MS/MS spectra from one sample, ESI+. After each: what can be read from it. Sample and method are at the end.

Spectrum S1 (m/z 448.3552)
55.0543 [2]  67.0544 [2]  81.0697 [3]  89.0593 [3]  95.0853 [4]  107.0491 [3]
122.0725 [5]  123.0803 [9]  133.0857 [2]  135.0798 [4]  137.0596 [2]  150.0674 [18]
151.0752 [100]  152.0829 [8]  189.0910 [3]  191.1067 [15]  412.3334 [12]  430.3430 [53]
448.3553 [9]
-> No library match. Ranked ion formulas (unconfirmed): C24H51NO4P+ (score 0.10, explains 98%). Precursor loses 2 H2O to 412.3334. By mass alone: 123.0803 C8H11O+. Elutes at 8.2 min.

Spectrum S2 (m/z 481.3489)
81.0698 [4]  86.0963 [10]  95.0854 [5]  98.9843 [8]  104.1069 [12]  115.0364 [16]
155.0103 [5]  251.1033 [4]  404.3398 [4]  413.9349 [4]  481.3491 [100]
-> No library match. No confident formula. By mass alone: 104.1069 C5H14NO+, 95.0854 C7H11+, 86.0963 C5H12N+, 81.0698 C6H9+. Possible markers: 104.1069 (choline), 86.0963 (leucine or isoleucine immonium). Elutes at 8.2 min.

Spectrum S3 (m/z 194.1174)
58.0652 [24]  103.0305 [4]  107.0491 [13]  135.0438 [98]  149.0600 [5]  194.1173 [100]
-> Main product ions: 149.0600 C9H9O2+, 135.0438 C8H7O2+, 107.0491 C7H7O+, 58.0652 C3H8N+. Tentatively (4-carboxyphenyl)methyl-trimethylazanium, C[N+](C)(C)Cc1ccc(C(=O)O)cc1 (C11H16NO2, [M]+). (p = 0.58). Elutes at 8.2 min.
Chance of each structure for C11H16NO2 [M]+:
- (4-carboxyphenyl)methyl-trimethylazanium, C[N+](C)(C)Cc1ccc(C(=O)O)cc1 0.58
- (3-carboxyphenyl)methyl-trimethylazanium, C[N+](C)(C)Cc1cccc(C(=O)O)c1 0.06
- something else 0.36

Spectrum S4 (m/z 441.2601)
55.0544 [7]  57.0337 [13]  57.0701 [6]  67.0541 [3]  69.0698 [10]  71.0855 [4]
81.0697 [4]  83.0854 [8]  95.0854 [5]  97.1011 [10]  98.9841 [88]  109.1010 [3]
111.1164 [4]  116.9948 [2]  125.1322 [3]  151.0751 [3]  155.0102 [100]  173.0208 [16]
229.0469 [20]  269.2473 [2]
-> Main product ions: 229.0469 C6H14O7P+, 155.0102 C3H8O5P+, 98.9841 H4O4P+. A weak lead: LPG O-14:1, C20H41O8P, [M+H]+. (p = 0.63). Elutes at 8.2 min.

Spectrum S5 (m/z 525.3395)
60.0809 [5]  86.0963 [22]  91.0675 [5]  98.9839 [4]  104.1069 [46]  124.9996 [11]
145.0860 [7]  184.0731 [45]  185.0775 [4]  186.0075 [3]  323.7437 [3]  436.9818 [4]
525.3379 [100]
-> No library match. No confident formula. By mass alone: 145.0860 C7H13O3+, 104.1069 C5H14NO+, 86.0963 C5H12N+, 60.0809 C3H10N+. Possible markers: 104.1069 (choline). Elutes at 8.2 min.

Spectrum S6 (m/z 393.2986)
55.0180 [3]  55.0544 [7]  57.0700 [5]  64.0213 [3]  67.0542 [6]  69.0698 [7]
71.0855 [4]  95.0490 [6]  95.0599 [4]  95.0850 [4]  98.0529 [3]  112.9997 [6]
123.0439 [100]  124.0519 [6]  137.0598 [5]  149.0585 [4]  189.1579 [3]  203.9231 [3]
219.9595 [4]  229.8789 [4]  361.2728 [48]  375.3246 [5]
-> Main product ions: 361.2728 C23H37O3+, 123.0439 C7H7O2+, 55.0544 C4H7+. Ion C24H41O4+, likely [M+H]+ of C24H40O4; structure open. (p = 0.88). Elutes at 8.2 min.
Chance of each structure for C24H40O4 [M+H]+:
- COC(=O)CCCCCCCCCCCCCCCCc1cc(O)cc(O)c1 (in silico) 0.13
- something else 0.87

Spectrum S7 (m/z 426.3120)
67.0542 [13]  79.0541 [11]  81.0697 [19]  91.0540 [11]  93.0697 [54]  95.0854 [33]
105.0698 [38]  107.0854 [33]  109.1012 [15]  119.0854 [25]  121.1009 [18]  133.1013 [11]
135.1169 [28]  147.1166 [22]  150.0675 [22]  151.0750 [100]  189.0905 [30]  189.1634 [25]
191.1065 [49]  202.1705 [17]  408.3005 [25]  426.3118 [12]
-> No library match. Ranked ion formulas (unconfirmed): C24H45NO3P+ (score 0.42, explains 96%); C26H40N3O2+ (score 0.11, explains 96%). Precursor loses H2O to 408.3005. By mass alone: 147.1166 C11H15+, 135.1169 C10H15+, 119.0854 C9H11+, 107.0854 C8H11+, 105.0698 C8H9+, 95.0854 C7H11+, 93.0697 C7H9+, 81.0697 C6H9+. Elutes at 8.3 min.

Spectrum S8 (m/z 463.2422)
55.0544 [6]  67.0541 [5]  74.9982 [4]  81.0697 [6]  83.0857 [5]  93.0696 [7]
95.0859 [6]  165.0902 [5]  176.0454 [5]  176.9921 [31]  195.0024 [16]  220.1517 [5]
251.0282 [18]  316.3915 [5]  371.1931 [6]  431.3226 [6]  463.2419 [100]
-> Fragment formulas: 251.0282 C6H13NaO7P+, 195.0024 C3H9NaO6P+, 176.9921 C3H7NaO5P+, 93.0696 C7H9+. Probably LPG O-14:1, C20H41O8P, as [M+Na]+. (p = 0.71). Elutes at 8.3 min.

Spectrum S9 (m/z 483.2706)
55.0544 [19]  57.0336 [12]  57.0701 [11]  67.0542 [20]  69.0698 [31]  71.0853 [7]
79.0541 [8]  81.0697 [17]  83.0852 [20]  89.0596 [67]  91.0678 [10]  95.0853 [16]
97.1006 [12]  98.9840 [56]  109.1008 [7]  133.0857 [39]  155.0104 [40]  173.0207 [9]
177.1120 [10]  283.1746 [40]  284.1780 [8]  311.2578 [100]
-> Fragments: 311.2578 C19H35O3+, 89.0596 C4H9O2+. Ion C22H44O9P+, likely [M+H]+ of C22H43O9P; structure open. (p = 0.97). Elutes at 8.3 min.

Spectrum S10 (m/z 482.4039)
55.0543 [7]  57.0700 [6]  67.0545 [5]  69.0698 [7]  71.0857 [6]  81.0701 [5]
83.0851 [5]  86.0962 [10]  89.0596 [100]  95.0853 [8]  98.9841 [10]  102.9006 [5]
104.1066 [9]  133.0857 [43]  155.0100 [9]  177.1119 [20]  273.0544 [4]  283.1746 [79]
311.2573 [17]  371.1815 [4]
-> Main product ions: 283.1746 C12H27O7+, 95.0853 C7H11+, 69.0698 C5H9+, 55.0543 C4H7+. Ion C25H56NO7+, likely [M+NH4]+ of C25H52O7; structure open. (p = 0.74). Elutes at 8.3 min.
Chance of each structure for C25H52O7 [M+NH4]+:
- CCCCCCCCCCCCCOCCOCCOCCOCCOCCOCCO 0.12
- CCCCCCCCCCCC(C)OCCOCCOCCOCCOCCOCCO (in silico) 0.06
- CCCCCCCC(CCCCC)OCCOCCOCCOCCOCCOCCO 0.04
- something else 0.78

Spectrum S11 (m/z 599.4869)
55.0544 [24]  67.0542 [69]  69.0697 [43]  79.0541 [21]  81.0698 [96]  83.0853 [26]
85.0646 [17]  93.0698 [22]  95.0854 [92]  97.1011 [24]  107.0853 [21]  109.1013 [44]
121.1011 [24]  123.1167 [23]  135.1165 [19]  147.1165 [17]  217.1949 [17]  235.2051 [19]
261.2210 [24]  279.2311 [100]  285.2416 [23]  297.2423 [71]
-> Main product ions: 279.2311 C18H31O2+, 81.0698 C6H9+. Best ion formula, uncertain: C35H67O7+. Elutes at 8.3 min.

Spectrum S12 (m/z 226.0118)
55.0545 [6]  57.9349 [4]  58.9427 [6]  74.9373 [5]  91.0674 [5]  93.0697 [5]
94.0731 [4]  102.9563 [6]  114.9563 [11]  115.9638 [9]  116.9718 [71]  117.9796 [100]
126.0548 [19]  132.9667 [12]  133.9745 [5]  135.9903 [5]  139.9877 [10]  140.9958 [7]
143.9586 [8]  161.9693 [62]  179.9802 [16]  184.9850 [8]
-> Reads as inorganic or metal-containing ion. (p = 0.80). Elutes at 8.4 min.

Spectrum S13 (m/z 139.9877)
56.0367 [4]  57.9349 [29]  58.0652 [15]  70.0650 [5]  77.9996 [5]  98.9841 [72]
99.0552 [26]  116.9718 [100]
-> Reads as inorganic or metal-containing ion. This scan alone may not settle the call. (p = 0.78). Elutes at 8.4 min.

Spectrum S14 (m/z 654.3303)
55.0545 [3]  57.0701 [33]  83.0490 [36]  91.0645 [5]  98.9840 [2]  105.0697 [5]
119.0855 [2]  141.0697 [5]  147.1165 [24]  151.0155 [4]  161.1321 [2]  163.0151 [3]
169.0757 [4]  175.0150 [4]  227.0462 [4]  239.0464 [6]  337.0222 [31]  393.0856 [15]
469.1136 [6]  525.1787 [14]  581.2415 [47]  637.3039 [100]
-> Peaks explained: 637.3039 C33H51O8P2+, 581.2415 C29H43O8P2+. Tentatively CC(C)(C)c1ccc(OP2(=O)OCC3(CO2)COP(=O)(Oc2ccc(C(C)(C)C)cc2C(C)(C)C)OC3)c(C(C)(C)C)c1 (C33H50O8P2, [M+NH4]+). (p = 0.51). Elutes at 8.4 min.
Chance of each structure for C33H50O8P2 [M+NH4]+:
- CC(C)(C)c1ccc(OP2(=O)OCC3(CO2)COP(=O)(Oc2ccc(C(C)(C)C)cc2C(C)(C)C)OC3)c(C(C)(C)C)c1 0.51
- something else 0.49

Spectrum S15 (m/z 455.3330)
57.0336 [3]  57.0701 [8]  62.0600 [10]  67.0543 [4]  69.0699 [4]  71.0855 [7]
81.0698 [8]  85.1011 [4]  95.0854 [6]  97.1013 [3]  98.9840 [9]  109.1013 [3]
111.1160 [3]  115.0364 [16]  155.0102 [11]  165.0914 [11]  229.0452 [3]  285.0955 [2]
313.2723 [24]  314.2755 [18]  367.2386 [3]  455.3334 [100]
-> Fragments: 313.2723 C19H37O3+, 165.0914 C10H13O2+, 115.0364 C3H8NaO3+, 57.0701 C4H9+. Ion C24H48NaO6+, likely [M+Na]+ of C24H48O6; structure open. (p = 0.83). Elutes at 8.4 min.
Chance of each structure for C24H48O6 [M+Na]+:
- 3-(2,3-Dihydroxypropoxy)-2-hydroxypropyl stearate, CCCCCCCCCCCCCCCCCC(=O)OCC(O)COCC(O)CO 0.06
- CCCCCCCCCCCCCCCCCC(=O)OC(CO)COCC(O)CO 0.05
- CC(C)CCCCCCCCCCCCCCC(=O)OCC(O)COCC(O)CO 0.04
- [2-(2,3-dihydroxypropoxy)-3-hydroxypropyl] octadecanoate, CCCCCCCCCCCCCCCCCC(=O)OCC(CO)OCC(O)CO 0.04
- something else 0.81

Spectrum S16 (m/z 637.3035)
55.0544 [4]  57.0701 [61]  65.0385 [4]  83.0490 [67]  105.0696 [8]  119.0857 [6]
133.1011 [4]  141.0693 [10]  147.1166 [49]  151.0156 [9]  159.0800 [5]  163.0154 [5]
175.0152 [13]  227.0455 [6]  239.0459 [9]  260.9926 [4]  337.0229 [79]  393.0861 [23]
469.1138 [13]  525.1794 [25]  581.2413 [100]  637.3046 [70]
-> Assigned ions: 581.2413 C29H43O8P2+, 337.0229 C11H15O8P2+. Best ion formula, uncertain: C33H51O8P2+. (p = 0.66). Elutes at 8.4 min.

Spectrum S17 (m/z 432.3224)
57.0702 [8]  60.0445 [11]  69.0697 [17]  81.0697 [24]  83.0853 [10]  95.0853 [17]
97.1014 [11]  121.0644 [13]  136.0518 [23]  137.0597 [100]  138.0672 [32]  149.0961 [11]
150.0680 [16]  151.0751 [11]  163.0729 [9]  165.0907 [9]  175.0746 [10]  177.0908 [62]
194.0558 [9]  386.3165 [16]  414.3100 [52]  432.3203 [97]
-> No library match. Ranked ion formulas (unconfirmed): C25H42N3O3+ (score 0.71, explains 92%). If right, neutral C25H41N3O3, [M+H]+. If C25H42N3O3+: peaks explained: 414.3100 C25H40N3O2+, 177.0908 C11H13O2+, 137.0597 C8H9O2+, 81.0697 C6H9+. Precursor loses CH2O2 to 386.3165. Elutes at 8.4 min.

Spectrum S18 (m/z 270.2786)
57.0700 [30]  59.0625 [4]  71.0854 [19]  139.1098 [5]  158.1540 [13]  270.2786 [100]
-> Main product ions: 158.1540 C9H20NO+, 71.0854 C5H11+, 57.0700 C4H9+. Ion C17H36NO+, likely [M+H]+ of C17H35NO; structure open. (p = 0.75). Elutes at 8.4 min.
Chance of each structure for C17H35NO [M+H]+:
- N-octylnonanamide, CCCCCCCCNC(=O)CCCCCCCC 0.07
- N,N-dioctylformamide, CCCCCCCCN(C=O)CCCCCCCC 0.04
- 3-tetradecyl-1,3-oxazolidine, CCCCCCCCCCCCCCN1CCOC1 0.04
- something else 0.85

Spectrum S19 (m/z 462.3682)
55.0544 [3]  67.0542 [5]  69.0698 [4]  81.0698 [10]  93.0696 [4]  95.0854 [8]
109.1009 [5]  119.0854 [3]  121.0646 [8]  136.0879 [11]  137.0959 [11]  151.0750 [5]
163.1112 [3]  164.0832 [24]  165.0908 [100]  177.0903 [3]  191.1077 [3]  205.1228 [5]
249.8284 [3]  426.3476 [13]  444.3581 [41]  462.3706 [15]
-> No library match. Ranked ion formulas (unconfirmed): C27H48N3O3+ (score 0.88, explains 97%); C25H53NO4P+ (score 0.11, explains 97%). If right, neutral C27H47N3O3, [M+H]+. If C27H48N3O3+: fragment formulas: 444.3581 C27H46N3O2+, 426.3476 C27H44N3O+, 165.0908 C10H13O2+, 137.0959 C9H13O+, 95.0854 C7H11+, 81.0698 C6H9+. Precursor loses H2O to 444.3581, 2 H2O to 426.3476. Elutes at 8.4 min.

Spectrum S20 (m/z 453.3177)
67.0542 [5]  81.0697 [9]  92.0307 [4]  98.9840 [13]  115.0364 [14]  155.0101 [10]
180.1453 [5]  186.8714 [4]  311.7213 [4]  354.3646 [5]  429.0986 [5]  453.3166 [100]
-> Best ion formula, uncertain: C24H46NaO6+. This scan alone may not settle the call. (p = 0.70). Elutes at 8.5 min.
Chance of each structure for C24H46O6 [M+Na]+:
- Sorbitan stearate, CCCCCCCCCCCCCCCCCC(=O)OCC(O)C1OCC(O)C1O 0.34
- something else 0.66

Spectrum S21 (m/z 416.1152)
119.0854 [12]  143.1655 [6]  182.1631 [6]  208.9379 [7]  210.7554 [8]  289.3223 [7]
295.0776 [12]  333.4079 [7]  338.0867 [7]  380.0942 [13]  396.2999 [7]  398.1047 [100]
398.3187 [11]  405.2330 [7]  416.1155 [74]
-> Tentatively CC(=O)NC1C(O)CC(O)(C(=O)O)OC1C(OC(C)=O)C(O)COC(C)=O or a related isomer (C15H23NO11, [M+Na]+). This ion alone may not settle the call. (p = 0.50). Elutes at 8.5 min.

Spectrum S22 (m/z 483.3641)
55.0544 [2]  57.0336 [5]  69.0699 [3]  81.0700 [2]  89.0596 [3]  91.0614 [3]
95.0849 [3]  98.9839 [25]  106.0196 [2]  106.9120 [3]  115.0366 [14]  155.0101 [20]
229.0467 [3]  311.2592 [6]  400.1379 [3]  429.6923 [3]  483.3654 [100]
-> Best ion formula, uncertain: C24H53NO6P+. The selected precursor is its M+1 isotope peak. (p = 0.63). Elutes at 8.6 min.

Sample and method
Species: Mus musculus
Instrument: Q Exactive
Material: feces
Extract: 70% methanol
Genotype: wild type
Data set: BAAT knockout mouse metabolome
Tags: Mouse, bile acid, BAAT
Accession: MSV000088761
